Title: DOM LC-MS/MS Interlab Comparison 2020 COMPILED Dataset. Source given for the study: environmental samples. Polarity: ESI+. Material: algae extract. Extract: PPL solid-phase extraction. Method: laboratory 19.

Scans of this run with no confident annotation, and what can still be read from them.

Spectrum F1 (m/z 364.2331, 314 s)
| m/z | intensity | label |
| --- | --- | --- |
| 59.0492 | 126 | C3H7O+ |
| 81.0699 | 85 | C6H9+ |
| 85.0284 | 197 | C4H5O2+ |
| 95.0855 | 121 | C7H11+ |
| 97.0648 | 543 | C6H9O+ |
| 99.0441 | 344 | C5H7O2+ |
| 99.0805 | 92 | C6H11O+ |
| 101.0597 | 405 | C5H9O2+ |
| 109.0648 | 183 | C7H9O+ |
| 111.0441 | 153 | C6H7O2+ |
| 111.0805 | 117 | C7H11O+ |
| 113.0596 | 326 | C6H9O2+ |
| 115.0753 | 434 | C6H11O2+ |
| 121.1012 | 97 |  |
| 123.0804 | 325 |  |
| 125.0597 | 117 | C7H9O2+ |
| 137.0961 | 100 |  |
| 145.0495 | 90 | C6H9O4+ |
| 169.0860 | 193 | C9H13O3+ |
| 202.0777 | 999 |  |
| 203.0810 | 111 |  |
| 364.2332 | 350 | precursor |
Identity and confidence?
Ion formula probably C17H34NO7+. Estimated probability 0.62.

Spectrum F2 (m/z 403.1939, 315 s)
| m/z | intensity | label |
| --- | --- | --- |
| 80.0233 | 62 |  |
| 95.0467 | 65 | C4H8NaO+ |
| 123.0416 | 672 | C5H8NaO2+ |
| 125.0208 | 64 | C4H6NaO3+ |
| 137.0572 | 404 | C6H10NaO2+ |
| 138.0650 | 78 |  |
| 151.0728 | 88 | C7H12NaO2+ |
| 165.0521 | 52 | C7H10NaO3+ |
| 179.0678 | 79 | C8H12NaO3+ |
| 179.1044 | 34 |  |
| 181.0835 | 147 | C8H14NaO3+ |
| 183.0627 | 320 | C7H12NaO4+ |
| 195.0991 | 106 | C9H16NaO3+ |
| 197.0784 | 555 | C8H14NaO4+ |
| 197.1150 | 41 | C9H18NaO3+ |
| 202.0777 | 226 |  |
| 211.0940 | 180 | C9H16NaO4+ |
| 255.1203 | 965 | C11H20NaO5+ |
| 269.1358 | 32 |  |
| 271.1153 | 139 | C11H20NaO6+ |
| 329.1571 | 388 | C14H26NaO7+ (C3H6O2 lost) |
| 403.1940 | 999 | precursor |
Which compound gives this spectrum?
Ion formula probably C17H32NaO9+. Estimated probability 0.64.

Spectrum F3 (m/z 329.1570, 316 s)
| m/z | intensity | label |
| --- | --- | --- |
| 80.0233 | 85 |  |
| 95.0468 | 68 | C4H8NaO+ |
| 95.0855 | 37 | C7H11+ |
| 97.0647 | 41 | C6H9O+ |
| 98.9841 | 255 |  |
| 99.0441 | 37 | C5H7O2+ |
| 109.0648 | 41 | C7H9O+ |
| 109.1011 | 51 | C8H13+ |
| 113.0597 | 52 | C6H9O2+ |
| 123.0416 | 389 | C5H8NaO2+ |
| 123.0805 | 68 |  |
| 125.0208 | 67 | C4H6NaO3+ |
| 137.0573 | 268 | C6H10NaO2+ |
| 138.0650 | 117 |  |
| 165.0520 | 51 | C7H10NaO3+ |
| 181.0835 | 188 | C8H14NaO3+ |
| 183.0628 | 339 | C7H12NaO4+ |
| 195.0990 | 45 | C9H16NaO3+ |
| 197.0784 | 284 | C8H14NaO4+ |
| 202.0777 | 286 |  |
| 255.1203 | 486 | C11H20NaO5+ (C3H6O2 lost) |
| 329.1573 | 999 | precursor |
Identity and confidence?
C14H26NaO7+; most likely C14H26O7 as [M+Na]+. No structure assigned. Estimated probability 0.80.

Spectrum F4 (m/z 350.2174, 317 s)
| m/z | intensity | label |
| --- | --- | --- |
| 55.0542 | 127 | C4H7+ |
| 59.0492 | 133 | C3H7O+ |
| 81.0699 | 168 | C6H9+ |
| 85.0284 | 177 | C4H5O2+ |
| 95.0855 | 152 | C7H11+ |
| 97.0648 | 537 | C6H9O+ |
| 99.0440 | 489 | C5H7O2+ |
| 99.0804 | 135 | C6H11O+ |
| 101.0596 | 285 | C5H9O2+ |
| 109.0648 | 302 | C7H9O+ |
| 111.0804 | 202 | C7H11O+ |
| 113.0596 | 250 | C6H9O2+ |
| 115.0753 | 321 | C6H11O2+ |
| 123.0804 | 248 |  |
| 125.0595 | 156 | C7H9O2+ |
| 139.0753 | 137 | C8H11O2+ |
| 202.0777 | 972 |  |
| 314.2112 | 158 |  |
| 315.0798 | 408 |  |
| 332.1064 | 367 |  |
| 332.1860 | 126 |  |
| 332.2221 | 999 |  |
Identity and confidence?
C16H32NO7+; most likely C16H28O7 as [M+NH4]+. No structure assigned. This scan alone may not settle the call. Estimated probability 0.87.

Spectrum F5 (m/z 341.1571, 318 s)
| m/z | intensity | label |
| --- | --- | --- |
| 95.0855 | 62 | C7H11+ |
| 97.0647 | 107 | C6H9O+ |
| 99.0440 | 49 | C5H7O2+ |
| 99.0803 | 53 | C6H11O+ |
| 101.0596 | 76 | C5H9O2+ |
| 111.0804 | 48 | C7H11O+ |
| 121.1012 | 45 |  |
| 123.0416 | 272 | C5H8NaO2+ |
| 123.0805 | 81 |  |
| 125.0596 | 48 | C7H9O2+ |
| 137.0571 | 95 | C6H10NaO2+ |
| 150.0651 | 54 |  |
| 181.0834 | 123 | C8H14NaO3+ |
| 183.0627 | 202 | C7H12NaO4+ |
| 193.0835 | 208 | C9H14NaO3+ |
| 197.0785 | 83 | C8H14NaO4+ |
| 202.0777 | 86 |  |
| 209.0784 | 381 | C9H14NaO4+ |
| 211.0939 | 48 | C9H16NaO4+ |
| 253.1050 | 47 | C11H18NaO5+ (C4H8O2 lost) |
| 267.1205 | 140 | C12H20NaO5+ (C3H6O2 lost) |
| 341.1573 | 999 | precursor |
Best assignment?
C15H26NaO7+; most likely C15H26O7 as [M+Na]+. No structure assigned. Estimated probability 0.79.

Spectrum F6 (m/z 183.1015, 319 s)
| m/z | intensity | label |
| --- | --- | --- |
| 43.0178 | 90 | C2H3O+ |
| 81.0699 | 68 | C6H9+ |
| 93.0698 | 95 | C7H9+ (C3H6O3 lost) |
| 95.0855 | 350 | C7H11+ (C3H4O3 lost) |
| 97.9687 | 156 |  |
| 99.0440 | 64 | C5H7O2+ (C5H8O lost) |
| 109.0647 | 94 | C7H9O+ (C3H6O2 lost) |
| 109.1011 | 106 | C8H13+ (C2H2O3 lost) |
| 113.0596 | 132 | C6H9O2+ (C4H6O lost) |
| 113.9636 | 717 |  |
| 119.0855 | 117 | C9H11+ (CH2O2 + H2O lost) |
| 121.1011 | 109 |  |
| 123.0804 | 999 |  |
| 125.0597 | 135 | C7H9O2+ (C3H6O lost) |
| 131.9742 | 230 |  |
| 137.0960 | 324 |  |
| 141.9586 | 215 |  |
| 147.0804 | 67 | C10H11O+ (2 H2O lost) |
| 154.9902 | 156 |  |
| 159.9691 | 195 |  |
| 165.0910 | 725 | C10H13O2+ (H2O lost) |
| 183.1015 | 298 | precursor |
What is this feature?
C10H15O3+; most likely C10H14O3 as [M+H]+. No structure assigned. Estimated probability 0.78.

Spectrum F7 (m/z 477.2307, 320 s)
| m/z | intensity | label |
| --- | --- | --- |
| 97.0648 | 70 | C6H9O+ |
| 123.0416 | 999 | C5H8NaO2+ |
| 137.0573 | 736 | C6H10NaO2+ |
| 138.0651 | 99 |  |
| 151.0727 | 61 | C7H12NaO2+ |
| 165.0522 | 87 | C7H10NaO3+ |
| 179.0679 | 121 | C8H12NaO3+ |
| 179.1042 | 45 | C9H16NaO2+ |
| 181.0834 | 242 | C8H14NaO3+ |
| 183.0628 | 185 | C7H12NaO4+ |
| 195.0992 | 157 | C9H16NaO3+ |
| 197.0784 | 549 | C8H14NaO4+ |
| 202.0777 | 472 |  |
| 211.0941 | 327 | C9H16NaO4+ |
| 237.1095 | 69 | C11H18NaO4+ |
| 255.1203 | 668 | C11H20NaO5+ |
| 269.1360 | 189 | C12H22NaO5+ |
| 271.1152 | 245 | C11H20NaO6+ |
| 285.1310 | 83 | C12H22NaO6+ |
| 329.1572 | 199 | C14H26NaO7+ |
| 403.1940 | 238 | C17H32NaO9+ (C3H6O2 lost) |
| 477.2298 | 584 | precursor |
Which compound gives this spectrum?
Ion formula probably C20H38NaO11+. Estimated probability 0.56.

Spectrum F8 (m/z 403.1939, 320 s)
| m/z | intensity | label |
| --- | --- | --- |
| 80.0233 | 72 |  |
| 86.0964 | 49 |  |
| 95.0467 | 47 | C4H8NaO+ |
| 123.0416 | 524 | C5H8NaO2+ |
| 125.0209 | 36 | C4H6NaO3+ |
| 137.0573 | 283 | C6H10NaO2+ |
| 138.0651 | 106 |  |
| 151.0727 | 54 | C7H12NaO2+ |
| 165.0524 | 47 | C7H10NaO3+ |
| 179.0678 | 64 | C8H12NaO3+ |
| 181.0834 | 78 | C8H14NaO3+ |
| 183.0628 | 224 | C7H12NaO4+ |
| 195.0992 | 71 | C9H16NaO3+ |
| 197.0784 | 449 | C8H14NaO4+ |
| 202.0777 | 266 |  |
| 211.0941 | 152 | C9H16NaO4+ |
| 255.1203 | 896 | C11H20NaO5+ |
| 269.1359 | 34 |  |
| 271.1152 | 120 | C11H20NaO6+ |
| 329.1572 | 269 | C14H26NaO7+ (C3H6O2 lost) |
| 371.1680 | 31 |  |
| 403.1941 | 999 | precursor |
What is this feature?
Ion formula probably C17H32NaO9+. Estimated probability 0.64.

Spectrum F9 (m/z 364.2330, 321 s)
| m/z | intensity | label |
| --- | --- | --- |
| 59.0492 | 167 | C3H7O+ |
| 81.0700 | 114 | C6H9+ |
| 85.0285 | 139 | C4H5O2+ |
| 95.0855 | 183 | C7H11+ |
| 97.0648 | 499 | C6H9O+ |
| 99.0440 | 357 | C5H7O2+ |
| 101.0597 | 489 | C5H9O2+ |
| 109.0648 | 207 | C7H9O+ |
| 109.1011 | 135 | C8H13+ |
| 111.0439 | 163 | C6H7O2+ |
| 111.0804 | 122 | C7H11O+ |
| 113.0597 | 367 | C6H9O2+ |
| 115.0753 | 381 | C6H11O2+ |
| 120.0807 | 131 |  |
| 123.0804 | 389 |  |
| 125.0597 | 156 | C7H9O2+ |
| 137.0961 | 128 |  |
| 145.0495 | 121 | C6H9O4+ |
| 169.0860 | 245 | C9H13O3+ |
| 202.0777 | 999 |  |
| 203.0857 | 112 |  |
| 364.2332 | 252 | precursor |
Best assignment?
Ion formula probably C17H34NO7+. Estimated probability 0.62.

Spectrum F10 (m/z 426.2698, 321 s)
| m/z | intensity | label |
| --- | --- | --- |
| 55.0542 | 219 | C4H7+ |
| 57.0335 | 210 | C3H5O+ |
| 59.0491 | 233 | C3H7O+ |
| 69.0699 | 146 | C5H9+ |
| 71.0492 | 183 | C4H7O+ |
| 73.0648 | 149 | C4H9O+ |
| 81.0699 | 173 | C6H9+ |
| 83.0491 | 194 | C5H7O+ |
| 85.0284 | 138 | C4H5O2+ |
| 85.0648 | 172 | C5H9O+ |
| 95.0855 | 299 | C7H11+ |
| 97.0648 | 999 | C6H9O+ |
| 99.0440 | 731 | C5H7O2+ |
| 101.0597 | 591 | C5H9O2+ |
| 109.0647 | 216 | C7H9O+ |
| 111.0804 | 349 | C7H11O+ |
| 113.0596 | 605 | C6H9O2+ |
| 115.0753 | 291 | C6H11O2+ |
| 123.0804 | 388 |  |
| 131.0702 | 221 | C6H11O3+ |
| 202.0777 | 826 |  |
| 426.2709 | 204 | precursor |
Annotation?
C19H40NO9+; most likely C19H36O9 as [M+NH4]+. No structure assigned. Estimated probability 0.79.

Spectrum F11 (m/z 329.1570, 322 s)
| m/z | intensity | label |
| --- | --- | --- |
| 80.0233 | 81 |  |
| 95.0467 | 73 | C4H8NaO+ |
| 97.0648 | 78 | C6H9O+ |
| 98.9841 | 265 |  |
| 109.0647 | 38 | C7H9O+ |
| 109.1010 | 37 | C8H13+ |
| 111.0804 | 52 | C7H11O+ |
| 121.0623 | 35 | C6H10NaO+ |
| 123.0416 | 365 | C5H8NaO2+ |
| 123.0803 | 59 |  |
| 125.0209 | 55 | C4H6NaO3+ |
| 125.0961 | 44 |  |
| 137.0572 | 244 | C6H10NaO2+ |
| 138.0651 | 79 |  |
| 165.0519 | 36 | C7H10NaO3+ |
| 181.0835 | 182 | C8H14NaO3+ |
| 183.0627 | 296 | C7H12NaO4+ |
| 195.0994 | 34 | C9H16NaO3+ |
| 197.0784 | 281 | C8H14NaO4+ |
| 202.0777 | 267 |  |
| 255.1203 | 491 | C11H20NaO5+ (C3H6O2 lost) |
| 329.1572 | 999 | precursor |
Identity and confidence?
C14H26NaO7+; most likely C14H26O7 as [M+Na]+. No structure assigned. Estimated probability 0.80.

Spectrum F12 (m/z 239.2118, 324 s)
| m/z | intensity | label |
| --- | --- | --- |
| 89.0597 | 185 |  |
| 95.0855 | 109 | C7H11+ |
| 107.0855 | 113 | C8H11+ |
| 109.0648 | 181 | C7H9O+ |
| 109.1011 | 118 | C8H13+ |
| 111.0440 | 103 |  |
| 113.0596 | 124 |  |
| 115.0389 | 120 |  |
| 121.1011 | 127 |  |
| 123.0804 | 258 |  |
| 125.0961 | 109 |  |
| 137.1073 | 221 |  |
| 161.0961 | 118 |  |
| 175.1118 | 147 |  |
| 179.1066 | 162 |  |
| 181.0856 | 127 |  |
| 193.1223 | 234 |  |
| 202.0777 | 214 |  |
| 203.1067 | 222 |  |
| 221.1172 | 204 |  |
| 221.2012 | 999 | C14H25N2+ (H2O lost) |
| 239.2118 | 938 | precursor |
Which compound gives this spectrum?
C14H27N2O+; most likely C14H26N2O as [M+H]+. No structure assigned. Estimated probability 0.76.

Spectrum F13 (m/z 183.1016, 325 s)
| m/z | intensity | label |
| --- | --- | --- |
| 43.0178 | 92 | C2H3O+ |
| 67.0542 | 83 | C5H7+ |
| 81.0699 | 80 | C6H9+ |
| 95.0855 | 407 | C7H11+ (C3H4O3 lost) |
| 97.9687 | 155 |  |
| 99.0440 | 89 | C5H7O2+ (C5H8O lost) |
| 109.0648 | 104 | C7H9O+ (C3H6O2 lost) |
| 109.1011 | 195 | C8H13+ (C2H2O3 lost) |
| 113.0597 | 113 | C6H9O2+ (C4H6O lost) |
| 113.9636 | 762 |  |
| 119.0855 | 127 | C9H11+ (CH2O2 + H2O lost) |
| 123.0804 | 999 |  |
| 123.1167 | 72 |  |
| 125.0596 | 154 | C7H9O2+ (C3H6O lost) |
| 131.9742 | 223 |  |
| 137.0960 | 300 |  |
| 141.9585 | 248 |  |
| 151.0753 | 133 | C9H11O2+ (CH4O lost) |
| 154.9902 | 143 |  |
| 159.9691 | 202 |  |
| 165.0910 | 219 | C10H13O2+ (H2O lost) |
| 183.1015 | 356 | precursor |
Which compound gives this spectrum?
C10H15O3+; most likely C10H14O3 as [M+H]+. No structure assigned. Estimated probability 0.84.

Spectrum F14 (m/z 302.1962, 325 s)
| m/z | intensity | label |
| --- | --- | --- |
| 95.0855 | 569 | C7H11+ |
| 97.0647 | 526 | C6H9O+ |
| 99.0440 | 360 | C5H7O2+ |
| 101.0597 | 445 | C5H9O2+ |
| 109.0647 | 349 | C7H9O+ |
| 109.1012 | 442 | C8H13+ |
| 113.0597 | 290 | C6H9O2+ |
| 114.0549 | 278 |  |
| 121.1012 | 360 |  |
| 123.0803 | 999 |  |
| 127.0753 | 469 | C7H11O2+ |
| 141.0909 | 346 | C8H13O2+ |
| 144.1382 | 501 |  |
| 165.0910 | 288 | C10H13O2+ |
| 169.0858 | 365 | C9H13O3+ |
| 188.0917 | 482 | C8H14NO4+ |
| 202.0777 | 813 |  |
| 257.1284 | 424 |  |
| 266.1943 | 890 |  |
| 267.1590 | 318 | C15H23O4+ (H2O + NH3 lost) |
| 285.1235 | 988 |  |
| 302.1956 | 848 | precursor |
What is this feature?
Ion formula probably C15H28NO5+. Estimated probability 0.79.

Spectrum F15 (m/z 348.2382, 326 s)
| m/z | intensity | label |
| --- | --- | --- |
| 59.0491 | 176 | C3H7O+ |
| 93.0699 | 148 | C7H9+ |
| 95.0855 | 197 | C7H11+ |
| 97.0647 | 735 | C6H9O+ |
| 99.0440 | 277 | C5H7O2+ |
| 99.0804 | 334 | C6H11O+ |
| 101.0597 | 523 | C5H9O2+ |
| 107.0854 | 189 | C8H11+ |
| 109.0647 | 348 | C7H9O+ |
| 111.0440 | 244 | C6H7O2+ |
| 111.0804 | 274 | C7H11O+ |
| 113.0596 | 999 | C6H9O2+ |
| 115.0753 | 254 | C6H11O2+ |
| 123.0804 | 477 |  |
| 125.0596 | 229 | C7H9O2+ |
| 125.0961 | 169 |  |
| 127.0753 | 458 | C7H11O2+ |
| 137.0961 | 145 |  |
| 153.0910 | 226 | C9H13O2+ |
| 169.0859 | 608 | C9H13O3+ |
| 202.0777 | 458 |  |
| 348.2387 | 731 | precursor |
Best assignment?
Ion formula probably C17H34NO6+. This scan alone may not settle the call. Estimated probability 0.73.

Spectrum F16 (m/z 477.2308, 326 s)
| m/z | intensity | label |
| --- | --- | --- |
| 80.0232 | 49 |  |
| 123.0416 | 999 | C5H8NaO2+ |
| 137.0573 | 598 | C6H10NaO2+ |
| 138.0651 | 70 |  |
| 151.0728 | 54 | C7H12NaO2+ |
| 165.0520 | 66 | C7H10NaO3+ |
| 179.0677 | 94 | C8H12NaO3+ |
| 181.0835 | 306 | C8H14NaO3+ |
| 183.0628 | 155 | C7H12NaO4+ |
| 195.0992 | 127 | C9H16NaO3+ |
| 197.0784 | 535 | C8H14NaO4+ |
| 202.0777 | 148 |  |
| 211.0941 | 256 | C9H16NaO4+ |
| 237.1095 | 60 | C11H18NaO4+ |
| 255.1203 | 473 | C11H20NaO5+ |
| 269.1361 | 193 | C12H22NaO5+ |
| 271.1152 | 244 | C11H20NaO6+ |
| 285.1303 | 53 | C12H22NaO6+ |
| 329.1571 | 195 | C14H26NaO7+ |
| 345.1511 | 68 | C14H26NaO8+ |
| 403.1939 | 179 | C17H32NaO9+ (C3H6O2 lost) |
| 477.2293 | 514 | precursor |
Identity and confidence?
Ion formula probably C20H38NaO11+. Estimated probability 0.56.

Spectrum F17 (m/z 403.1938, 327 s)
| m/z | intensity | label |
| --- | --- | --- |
| 80.0232 | 97 |  |
| 86.0963 | 67 |  |
| 95.0467 | 67 | C4H8NaO+ |
| 97.0647 | 78 | C6H9O+ |
| 123.0415 | 905 | C5H8NaO2+ |
| 123.0804 | 66 |  |
| 137.0572 | 474 | C6H10NaO2+ |
| 138.0651 | 118 |  |
| 151.0727 | 95 | C7H12NaO2+ |
| 165.0522 | 87 | C7H10NaO3+ |
| 179.0677 | 77 | C8H12NaO3+ |
| 181.0834 | 202 | C8H14NaO3+ |
| 183.0627 | 310 | C7H12NaO4+ |
| 195.0989 | 166 | C9H16NaO3+ |
| 197.0783 | 638 | C8H14NaO4+ |
| 197.1150 | 64 | C9H18NaO3+ |
| 202.0777 | 129 |  |
| 211.0940 | 221 | C9H16NaO4+ |
| 255.1201 | 961 | C11H20NaO5+ |
| 271.1150 | 160 | C11H20NaO6+ |
| 329.1571 | 373 | C14H26NaO7+ (C3H6O2 lost) |
| 403.1941 | 999 | precursor |
Identity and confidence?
Ion formula probably C17H32NaO9+. Estimated probability 0.64.

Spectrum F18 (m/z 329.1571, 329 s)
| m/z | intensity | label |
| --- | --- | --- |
| 80.0233 | 102 |  |
| 81.0699 | 47 | C6H9+ |
| 95.0467 | 82 | C4H8NaO+ |
| 95.0855 | 40 | C7H11+ |
| 97.0648 | 53 | C6H9O+ |
| 98.9841 | 257 |  |
| 109.0648 | 42 | C7H9O+ |
| 109.1012 | 44 | C8H13+ |
| 113.0597 | 54 | C6H9O2+ |
| 123.0416 | 352 | C5H8NaO2+ |
| 123.0805 | 54 |  |
| 125.0208 | 51 | C4H6NaO3+ |
| 125.0960 | 41 |  |
| 137.0573 | 295 | C6H10NaO2+ |
| 138.0651 | 98 |  |
| 165.0523 | 55 | C7H10NaO3+ |
| 181.0834 | 191 | C8H14NaO3+ |
| 183.0627 | 368 | C7H12NaO4+ |
| 197.0784 | 306 | C8H14NaO4+ |
| 202.0777 | 430 |  |
| 255.1203 | 500 | C11H20NaO5+ (C3H6O2 lost) |
| 329.1573 | 999 | precursor |
What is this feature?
C14H26NaO7+; most likely C14H26O7 as [M+Na]+. No structure assigned. Estimated probability 0.80.

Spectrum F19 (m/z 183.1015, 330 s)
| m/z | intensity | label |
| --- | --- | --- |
| 43.0178 | 88 | C2H3O+ |
| 81.0699 | 64 | C6H9+ |
| 95.0855 | 334 | C7H11+ (C3H4O3 lost) |
| 97.9687 | 135 |  |
| 99.0440 | 66 | C5H7O2+ (C5H8O lost) |
| 109.0647 | 84 | C7H9O+ (C3H6O2 lost) |
| 109.1011 | 115 | C8H13+ (C2H2O3 lost) |
| 113.0596 | 121 | C6H9O2+ (C4H6O lost) |
| 113.9636 | 729 |  |
| 119.0855 | 91 | C9H11+ (CH2O2 + H2O lost) |
| 121.1011 | 67 |  |
| 123.0804 | 999 |  |
| 123.1168 | 56 |  |
| 125.0597 | 130 | C7H9O2+ (C3H6O lost) |
| 131.9742 | 209 |  |
| 137.0961 | 254 |  |
| 141.9586 | 206 |  |
| 151.0754 | 158 | C9H11O2+ (CH4O lost) |
| 154.9902 | 140 |  |
| 159.9691 | 171 |  |
| 165.0910 | 207 | C10H13O2+ (H2O lost) |
| 183.1015 | 246 | precursor |
What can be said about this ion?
C10H15O3+; most likely C10H14O3 as [M+H]+. No structure assigned. Estimated probability 0.84.

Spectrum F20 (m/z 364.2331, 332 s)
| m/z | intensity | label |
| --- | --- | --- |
| 59.0493 | 105 | C3H7O+ |
| 69.0699 | 135 | C5H9+ |
| 71.0491 | 97 | C4H7O+ |
| 81.0699 | 99 | C6H9+ |
| 85.0284 | 107 | C4H5O2+ |
| 93.0699 | 99 | C7H9+ |
| 95.0491 | 144 | C6H7O+ |
| 95.0855 | 169 | C7H11+ |
| 97.0648 | 516 | C6H9O+ |
| 99.0441 | 244 | C5H7O2+ |
| 101.0597 | 264 | C5H9O2+ |
| 109.0648 | 195 | C7H9O+ |
| 111.0441 | 114 | C6H7O2+ |
| 111.0804 | 140 | C7H11O+ |
| 113.0597 | 515 | C6H9O2+ |
| 115.0753 | 237 | C6H11O2+ |
| 123.0804 | 279 |  |
| 167.1067 | 115 | C10H15O2+ |
| 169.0859 | 114 | C9H13O3+ |
| 202.0777 | 999 |  |
| 203.0810 | 114 |  |
| 364.2328 | 332 | precursor |
Which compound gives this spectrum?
Ion formula probably C17H34NO7+. Estimated probability 0.62.

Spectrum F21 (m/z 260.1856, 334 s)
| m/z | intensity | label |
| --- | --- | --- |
| 95.0855 | 79 | C7H11+ |
| 97.0648 | 141 | C6H9O+ |
| 98.0601 | 111 | C5H8NO+ |
| 109.0647 | 83 | C7H9O+ |
| 109.1010 | 87 | C8H13+ |
| 116.0705 | 78 | C5H10NO2+ |
| 123.0804 | 156 |  |
| 129.0910 | 130 | C7H13O2+ |
| 137.0963 | 97 |  |
| 144.0654 | 275 | C6H10NO3+ |
| 147.1170 | 76 | C11H15+ |
| 155.1067 | 101 | C9H15O2+ |
| 165.0912 | 110 | C10H13O2+ (C3H13NO2 lost) |
| 169.0859 | 76 |  |
| 176.0917 | 155 | C7H14NO4+ (C6H12 lost) |
| 183.1016 | 354 | C10H15O3+ (C3H11NO lost) |
| 202.0777 | 607 |  |
| 203.0857 | 76 |  |
| 215.1281 | 72 | C11H19O4+ (C2H7N lost) |
| 215.1638 | 73 | C12H23O3+ (CH3NO lost) |
| 243.1225 | 73 |  |
| 260.1857 | 999 | precursor |
What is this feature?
Ion formula probably C13H26NO4+. Estimated probability 0.82.

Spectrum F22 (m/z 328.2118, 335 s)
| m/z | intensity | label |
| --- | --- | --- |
| 70.0652 | 216 | C4H8N+ |
| 81.0698 | 337 | C6H9+ |
| 95.0856 | 227 | C7H11+ |
| 97.0649 | 245 | C6H9O+ |
| 98.9842 | 886 |  |
| 99.0804 | 475 | C6H11O+ |
| 100.0757 | 225 | C5H10NO+ |
| 109.0649 | 247 | C7H9O+ |
| 109.1012 | 333 | C8H13+ |
| 123.0416 | 627 |  |
| 123.0805 | 313 |  |
| 137.0573 | 382 |  |
| 137.0962 | 213 |  |
| 142.1226 | 270 | C8H16NO+ |
| 181.0834 | 299 |  |
| 183.0629 | 359 |  |
| 195.1379 | 414 | C12H19O2+ |
| 197.0785 | 534 |  |
| 202.0777 | 623 |  |
| 238.1803 | 527 | C14H24NO2+ (C3H6O3 lost) |
| 255.1202 | 502 |  |
| 328.2121 | 999 | precursor |
Which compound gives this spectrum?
Ion formula probably C17H30NO5+. This scan alone may not settle the call. Estimated probability 0.85.
